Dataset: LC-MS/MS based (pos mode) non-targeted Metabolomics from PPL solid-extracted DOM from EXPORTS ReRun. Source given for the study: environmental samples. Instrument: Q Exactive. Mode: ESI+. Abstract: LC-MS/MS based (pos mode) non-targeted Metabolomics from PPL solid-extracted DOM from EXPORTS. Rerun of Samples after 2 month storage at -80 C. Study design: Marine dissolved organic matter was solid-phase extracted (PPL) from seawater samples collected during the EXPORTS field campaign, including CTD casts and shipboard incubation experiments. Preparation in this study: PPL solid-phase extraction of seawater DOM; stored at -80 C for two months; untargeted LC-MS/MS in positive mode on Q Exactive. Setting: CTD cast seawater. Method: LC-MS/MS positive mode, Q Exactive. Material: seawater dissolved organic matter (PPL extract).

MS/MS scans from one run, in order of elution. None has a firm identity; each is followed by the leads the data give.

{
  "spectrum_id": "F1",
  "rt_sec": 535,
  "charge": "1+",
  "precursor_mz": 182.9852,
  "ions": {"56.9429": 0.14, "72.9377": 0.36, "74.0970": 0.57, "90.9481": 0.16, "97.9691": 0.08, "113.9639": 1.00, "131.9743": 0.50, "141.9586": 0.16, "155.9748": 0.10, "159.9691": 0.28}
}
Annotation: Reads as inorganic or metal-containing ion. Confidence 0.80.

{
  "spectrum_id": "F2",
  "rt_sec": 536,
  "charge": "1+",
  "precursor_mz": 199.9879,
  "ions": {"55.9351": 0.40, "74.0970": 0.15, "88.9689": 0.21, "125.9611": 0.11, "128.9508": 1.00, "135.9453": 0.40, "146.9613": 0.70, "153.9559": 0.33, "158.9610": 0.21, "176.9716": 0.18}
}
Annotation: Reads as inorganic or metal-containing ion. Confidence 0.80.

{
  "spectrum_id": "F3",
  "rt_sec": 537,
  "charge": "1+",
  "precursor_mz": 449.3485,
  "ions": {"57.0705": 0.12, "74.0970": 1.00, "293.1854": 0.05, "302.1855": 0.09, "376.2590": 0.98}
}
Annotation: By mass alone: 74.0970 C4H12N+, 57.0705 C4H9+. Formula: undetermined. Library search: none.

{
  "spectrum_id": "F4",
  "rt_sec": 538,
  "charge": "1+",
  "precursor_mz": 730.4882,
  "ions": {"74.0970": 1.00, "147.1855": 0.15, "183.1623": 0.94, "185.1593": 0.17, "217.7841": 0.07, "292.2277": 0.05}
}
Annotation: By mass alone: 74.0970 C4H12N+. Ranked ion formulas (unconfirmed): C42H68NO9+ 0.34. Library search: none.

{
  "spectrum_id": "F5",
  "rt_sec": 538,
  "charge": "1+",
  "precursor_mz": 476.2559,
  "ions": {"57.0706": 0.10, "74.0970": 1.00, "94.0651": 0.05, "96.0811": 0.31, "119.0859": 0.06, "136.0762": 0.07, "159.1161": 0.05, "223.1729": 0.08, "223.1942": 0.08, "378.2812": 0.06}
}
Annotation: By mass alone: 136.0762 C8H10NO+, 119.0859 C9H11+, 96.0811 C6H10N+, 94.0651 C6H8N+, 74.0970 C4H12N+. Formula: undetermined. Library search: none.

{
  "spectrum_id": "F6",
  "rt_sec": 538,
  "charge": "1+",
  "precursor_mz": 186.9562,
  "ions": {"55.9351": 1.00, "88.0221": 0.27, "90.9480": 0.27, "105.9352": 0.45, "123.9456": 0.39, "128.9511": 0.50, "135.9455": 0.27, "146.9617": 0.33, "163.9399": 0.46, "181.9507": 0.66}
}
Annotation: Reads as inorganic or metal-containing ion. Confidence 0.80.

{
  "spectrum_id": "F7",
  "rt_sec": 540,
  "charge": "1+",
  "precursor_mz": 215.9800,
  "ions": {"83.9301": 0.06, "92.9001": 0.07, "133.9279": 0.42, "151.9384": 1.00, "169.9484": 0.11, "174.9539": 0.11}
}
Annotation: Reads as inorganic or metal-containing ion. Confidence 0.80.

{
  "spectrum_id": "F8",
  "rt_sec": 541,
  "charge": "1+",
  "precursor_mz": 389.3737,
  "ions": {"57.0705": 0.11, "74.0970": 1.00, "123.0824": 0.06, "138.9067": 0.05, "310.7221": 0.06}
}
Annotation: Ion formula probably C22H49N2O3+. Confidence 0.68.
Peaks:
  57.0705 C4H9+
  74.0970 C4H12N+

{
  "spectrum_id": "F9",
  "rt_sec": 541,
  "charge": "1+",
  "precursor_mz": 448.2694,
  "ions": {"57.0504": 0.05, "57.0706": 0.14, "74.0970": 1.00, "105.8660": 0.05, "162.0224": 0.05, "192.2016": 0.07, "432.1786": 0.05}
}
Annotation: By mass alone: 74.0970 C4H12N+. Ranked ion formulas (unconfirmed): C25H38NO6+ 0.20. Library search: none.

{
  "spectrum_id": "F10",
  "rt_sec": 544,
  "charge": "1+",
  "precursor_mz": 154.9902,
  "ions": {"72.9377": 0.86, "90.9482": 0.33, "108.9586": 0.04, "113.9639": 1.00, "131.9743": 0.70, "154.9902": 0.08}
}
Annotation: Reads as inorganic or metal-containing ion. Confidence 0.80.

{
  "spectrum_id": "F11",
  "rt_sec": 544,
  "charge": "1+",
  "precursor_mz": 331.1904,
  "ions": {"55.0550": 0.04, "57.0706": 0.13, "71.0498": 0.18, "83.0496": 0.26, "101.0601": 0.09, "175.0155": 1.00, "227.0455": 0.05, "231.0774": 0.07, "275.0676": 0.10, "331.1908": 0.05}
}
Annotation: Ion formula probably C20H27O4+. Much of the strong signal is not assigned to this ion.

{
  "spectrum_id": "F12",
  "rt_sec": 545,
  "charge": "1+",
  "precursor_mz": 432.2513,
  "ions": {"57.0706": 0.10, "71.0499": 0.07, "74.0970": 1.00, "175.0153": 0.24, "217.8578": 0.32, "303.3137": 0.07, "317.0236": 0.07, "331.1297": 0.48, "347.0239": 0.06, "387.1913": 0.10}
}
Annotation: By mass alone: 74.0970 C4H12N+. Formula: undetermined. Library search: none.

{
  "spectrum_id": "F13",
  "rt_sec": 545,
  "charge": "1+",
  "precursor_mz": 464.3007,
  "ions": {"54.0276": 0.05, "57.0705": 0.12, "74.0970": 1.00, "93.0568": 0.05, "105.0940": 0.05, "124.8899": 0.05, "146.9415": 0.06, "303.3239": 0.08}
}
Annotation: Ion formula probably C26H42NO6+. This scan alone may not settle the call. Confidence 0.86.
Peaks:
  57.0705 C4H9+

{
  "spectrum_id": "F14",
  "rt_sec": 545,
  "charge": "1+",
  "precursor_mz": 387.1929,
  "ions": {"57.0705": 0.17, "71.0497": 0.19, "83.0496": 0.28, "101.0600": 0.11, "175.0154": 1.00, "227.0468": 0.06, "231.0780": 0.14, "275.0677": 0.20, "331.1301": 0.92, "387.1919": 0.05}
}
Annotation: Ion formula probably C21H27N2O5+. Confidence 0.75.
Peaks:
  57.0705 C4H9+
  71.0497 C4H7O+
  83.0496 C5H7O+
  101.0600 C5H9O2+
  231.0780 C12H11N2O3+
  275.0677 C13H11N2O5+
  331.1301 C17H19N2O5+ (loss of C4H8)
  387.1919 C21H27N2O5+ (precursor)

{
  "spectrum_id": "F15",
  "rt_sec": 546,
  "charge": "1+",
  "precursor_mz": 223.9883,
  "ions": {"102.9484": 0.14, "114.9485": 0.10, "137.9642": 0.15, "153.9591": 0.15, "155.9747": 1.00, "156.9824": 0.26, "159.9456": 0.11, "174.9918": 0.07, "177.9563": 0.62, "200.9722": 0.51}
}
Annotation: Reads as inorganic or metal-containing ion. Confidence 0.80.

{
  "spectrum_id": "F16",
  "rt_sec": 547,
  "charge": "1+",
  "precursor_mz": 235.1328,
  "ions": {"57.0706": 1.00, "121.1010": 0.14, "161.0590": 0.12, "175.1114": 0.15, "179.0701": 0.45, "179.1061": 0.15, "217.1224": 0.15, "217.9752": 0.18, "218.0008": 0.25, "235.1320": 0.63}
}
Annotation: Ion C14H19O3+, likely [M+H]+ of C14H18O3; structure open. Confidence 0.84.
Peaks:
  57.0706 C4H9+
  121.1010 C9H13+
  175.1114 C12H15O+ (loss of C2H4O2)
  179.0701 C10H11O3+ (loss of C4H8)
  217.1224 C14H17O2+ (loss of H2O)
  235.1320 C14H19O3+ (precursor)

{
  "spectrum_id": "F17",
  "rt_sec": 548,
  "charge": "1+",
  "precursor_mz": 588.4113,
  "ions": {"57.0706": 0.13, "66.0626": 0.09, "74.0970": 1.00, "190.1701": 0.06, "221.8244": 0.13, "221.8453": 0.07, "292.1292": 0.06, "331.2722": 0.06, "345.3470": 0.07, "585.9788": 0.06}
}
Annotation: By mass alone: 74.0970 C4H12N+. Formula: undetermined. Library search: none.

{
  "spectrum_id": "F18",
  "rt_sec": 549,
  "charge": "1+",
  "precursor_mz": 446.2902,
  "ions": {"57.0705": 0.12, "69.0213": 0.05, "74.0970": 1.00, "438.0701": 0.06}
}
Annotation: Ion formula probably C26H40NO5+. This ion alone may not settle the call. Confidence 0.88.
Peaks:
  57.0705 C4H9+
  74.0970 C4H12N+

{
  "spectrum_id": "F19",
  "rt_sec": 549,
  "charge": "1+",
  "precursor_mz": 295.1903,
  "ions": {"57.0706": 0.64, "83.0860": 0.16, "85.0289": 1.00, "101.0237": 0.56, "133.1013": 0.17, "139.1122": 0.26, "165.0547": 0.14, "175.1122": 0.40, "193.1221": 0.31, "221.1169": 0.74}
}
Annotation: Ion C17H27O4+, likely [M+H]+ of C17H26O4; structure open. Confidence 0.87.
Peaks:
  57.0706 C4H9+
  83.0860 C6H11+
  85.0289 C4H5O2+
  101.0237 C4H5O3+
  133.1013 C10H13+
  139.1122 C9H15O+
  165.0547 C9H9O3+
  175.1122 C12H15O+
  193.1221 C12H17O2+
  221.1169 C13H17O3+ (loss of C4H10O)

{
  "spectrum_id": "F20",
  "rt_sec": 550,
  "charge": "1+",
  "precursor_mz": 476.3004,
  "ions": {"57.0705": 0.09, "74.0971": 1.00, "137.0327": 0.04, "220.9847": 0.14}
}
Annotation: Ion formula probably C27H42NO6+. Confidence 0.78.
Peaks:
  57.0705 C4H9+

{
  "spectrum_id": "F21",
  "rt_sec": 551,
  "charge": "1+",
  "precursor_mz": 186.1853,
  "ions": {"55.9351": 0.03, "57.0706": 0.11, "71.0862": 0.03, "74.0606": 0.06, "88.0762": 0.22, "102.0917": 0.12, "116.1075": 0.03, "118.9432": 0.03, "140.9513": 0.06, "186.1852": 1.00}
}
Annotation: [M+H]+ of C11H23NO; probably undecanamide, CCCCCCCCCCC(N)=O or a near isomer. Likely class: Fatty Acyls. Confidence 0.71.
Peaks:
  57.0706 C4H9+
  71.0862 C5H11+
  74.0606 C3H8NO+
  88.0762 C4H10NO+ (loss of C7H14)
  102.0917 C5H12NO+ (loss of C6H12)
  116.1075 C6H14NO+ (loss of C5H10)
  186.1852 C11H24NO+ (precursor)
Structure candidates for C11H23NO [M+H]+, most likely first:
  undecanamide, CCCCCCCCCCC(N)=O: 71%
  other: 29%

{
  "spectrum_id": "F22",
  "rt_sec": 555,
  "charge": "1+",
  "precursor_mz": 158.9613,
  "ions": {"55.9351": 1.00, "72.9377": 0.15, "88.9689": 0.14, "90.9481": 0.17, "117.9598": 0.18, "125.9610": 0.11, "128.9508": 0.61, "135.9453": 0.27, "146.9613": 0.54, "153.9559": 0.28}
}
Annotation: Reads as inorganic or metal-containing ion. Confidence 0.80.

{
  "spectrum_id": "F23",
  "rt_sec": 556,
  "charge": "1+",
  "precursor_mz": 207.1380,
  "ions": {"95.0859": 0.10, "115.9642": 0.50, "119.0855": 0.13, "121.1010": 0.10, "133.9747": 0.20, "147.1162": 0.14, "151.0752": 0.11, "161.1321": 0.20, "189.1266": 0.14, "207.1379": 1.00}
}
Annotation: Composition C13H19O2+; not identified further.

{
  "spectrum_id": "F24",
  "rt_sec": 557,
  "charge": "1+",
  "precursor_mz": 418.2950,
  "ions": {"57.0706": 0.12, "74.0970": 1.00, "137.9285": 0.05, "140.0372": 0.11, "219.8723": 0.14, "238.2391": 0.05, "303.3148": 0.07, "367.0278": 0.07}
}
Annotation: Ion formula probably C25H40NO4+. This scan alone may not settle the call. Confidence 0.70.
Peaks:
  57.0706 C4H9+
  74.0970 C4H12N+

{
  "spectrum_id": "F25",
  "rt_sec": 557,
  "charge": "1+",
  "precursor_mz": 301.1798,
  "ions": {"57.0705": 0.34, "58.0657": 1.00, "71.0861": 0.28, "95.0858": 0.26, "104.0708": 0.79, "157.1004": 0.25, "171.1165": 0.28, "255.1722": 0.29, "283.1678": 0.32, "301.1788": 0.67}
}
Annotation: Composition C19H25O3+; not identified further.

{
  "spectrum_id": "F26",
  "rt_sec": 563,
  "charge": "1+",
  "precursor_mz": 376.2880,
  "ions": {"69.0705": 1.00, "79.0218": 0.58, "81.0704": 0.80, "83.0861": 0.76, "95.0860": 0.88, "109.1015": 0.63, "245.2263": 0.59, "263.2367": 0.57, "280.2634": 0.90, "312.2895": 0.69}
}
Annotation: Ranked ion formulas (unconfirmed): C20H42NO3S+ 0.55. The first would be C20H41NO3S as [M+H]+. If C20H42NO3S+: assigned ions: 280.2634 C18H34NO+, 263.2367 C18H31O+, 245.2263 C18H29+, 109.1015 C8H13+, 95.0860 C7H11+, 83.0861 C6H11+, 81.0704 C6H9+, 79.0218 C2H7OS+, 69.0705 C5H9+. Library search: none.

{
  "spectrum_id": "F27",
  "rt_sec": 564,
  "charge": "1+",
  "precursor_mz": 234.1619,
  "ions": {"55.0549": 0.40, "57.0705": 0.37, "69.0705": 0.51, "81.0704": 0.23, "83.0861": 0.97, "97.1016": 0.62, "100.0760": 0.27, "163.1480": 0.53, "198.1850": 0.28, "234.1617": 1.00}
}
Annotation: Ion formula probably C12H25ClNO+. Confidence 0.54.
Peaks:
  55.0549 C4H7+
  57.0705 C4H9+
  69.0705 C5H9+
  81.0704 C6H9+
  83.0861 C6H11+
  97.1016 C7H13+
  100.0760 C5H10NO+
  198.1850 C12H24NO+ (loss of HCl)
  234.1617 C12H25ClNO+ (precursor)
Structure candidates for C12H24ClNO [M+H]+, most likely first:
  12-chlorododecanamide, NC(=O)CCCCCCCCCCCCl: 37%
  other: 63%

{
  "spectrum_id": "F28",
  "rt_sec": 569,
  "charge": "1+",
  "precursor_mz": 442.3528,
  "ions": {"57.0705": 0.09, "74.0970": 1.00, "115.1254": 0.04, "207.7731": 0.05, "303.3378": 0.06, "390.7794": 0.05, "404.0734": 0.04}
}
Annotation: Ion formula probably C25H48NO5+. Confidence 0.84.
Peaks:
  57.0705 C4H9+
  74.0970 C4H12N+

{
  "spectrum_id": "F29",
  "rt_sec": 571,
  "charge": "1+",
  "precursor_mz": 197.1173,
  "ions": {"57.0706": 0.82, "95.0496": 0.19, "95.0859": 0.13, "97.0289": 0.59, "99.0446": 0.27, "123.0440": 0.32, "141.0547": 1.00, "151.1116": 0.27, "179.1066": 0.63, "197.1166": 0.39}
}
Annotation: Ion C11H17O3+, likely [M+H]+ of C11H16O3; structure open. Confidence 0.80.
Peaks:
  57.0706 C4H9+
  95.0496 C6H7O+
  95.0859 C7H11+
  97.0289 C5H5O2+
  99.0446 C5H7O2+ (loss of C6H10O)
  123.0440 C7H7O2+ (loss of C4H10O)
  141.0547 C7H9O3+ (loss of C4H8)
  151.1116 C10H15O+ (loss of CH2O2)
  179.1066 C11H15O2+ (loss of H2O)
  197.1166 C11H17O3+ (precursor)

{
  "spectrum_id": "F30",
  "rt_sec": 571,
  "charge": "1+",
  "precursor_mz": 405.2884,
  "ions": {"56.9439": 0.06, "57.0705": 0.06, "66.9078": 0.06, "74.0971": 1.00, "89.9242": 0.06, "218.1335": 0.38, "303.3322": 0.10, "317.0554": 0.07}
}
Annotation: By mass alone: 74.0971 C4H12N+, 57.0705 C4H9+. Formula: undetermined. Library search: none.

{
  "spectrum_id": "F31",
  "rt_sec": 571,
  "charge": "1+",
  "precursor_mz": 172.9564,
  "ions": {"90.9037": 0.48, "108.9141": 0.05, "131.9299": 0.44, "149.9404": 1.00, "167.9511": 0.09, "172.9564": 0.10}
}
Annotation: Reads as inorganic or metal-containing ion. Confidence 0.80.

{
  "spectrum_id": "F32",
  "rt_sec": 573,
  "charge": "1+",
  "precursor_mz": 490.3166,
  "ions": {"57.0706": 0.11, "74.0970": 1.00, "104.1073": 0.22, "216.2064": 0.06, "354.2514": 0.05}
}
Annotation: Ion formula probably C28H44NO6+. Confidence 0.64.
Peaks:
  57.0706 C4H9+
  74.0970 C4H12N+
  104.1073 C5H14NO+
Structure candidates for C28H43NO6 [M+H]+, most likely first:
  C=C1CCC2C(C)(COC(C)=O)C(OC(C)=O)CCC2(C)C1CC(NCCCC)C1=CCOC1=O: 18%
  other: 82%

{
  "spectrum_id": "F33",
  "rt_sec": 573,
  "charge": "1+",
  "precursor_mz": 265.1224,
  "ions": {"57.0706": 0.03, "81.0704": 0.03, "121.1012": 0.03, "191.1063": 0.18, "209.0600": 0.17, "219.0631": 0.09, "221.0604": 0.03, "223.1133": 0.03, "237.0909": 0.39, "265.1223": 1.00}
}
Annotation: Ion C18H17O2+, likely [M+H]+ of C18H16O2; structure open. Confidence 0.82.
Peaks:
  57.0706 C4H9+
  81.0704 C6H9+
  209.0600 C14H9O2+ (loss of C4H8)
  221.0604 C15H9O2+ (loss of C3H8)
  223.1133 C16H15O+ (loss of C2H2O)
  237.0909 C16H13O2+ (loss of C2H4)
  265.1223 C18H17O2+ (precursor)

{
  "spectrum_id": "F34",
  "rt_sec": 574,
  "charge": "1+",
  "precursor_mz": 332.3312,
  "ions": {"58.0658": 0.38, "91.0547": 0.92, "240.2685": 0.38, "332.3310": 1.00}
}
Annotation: [M]+ of C23H42N; probably Benzyl-dimethyl-tetradecylammonium, CCCCCCCCCCCCCC[N+](C)(C)Cc1ccccc1 or a near isomer. Confidence 0.81.
Peaks:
  58.0658 C3H8N+
  91.0547 C7H7+
  240.2685 C16H34N+ (loss of C7H8)
  332.3310 C23H42N+ (precursor)
Structure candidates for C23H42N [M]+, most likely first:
  Benzyl-dimethyl-tetradecylammonium, CCCCCCCCCCCCCC[N+](C)(C)Cc1ccccc1: 81%
  other: 19%
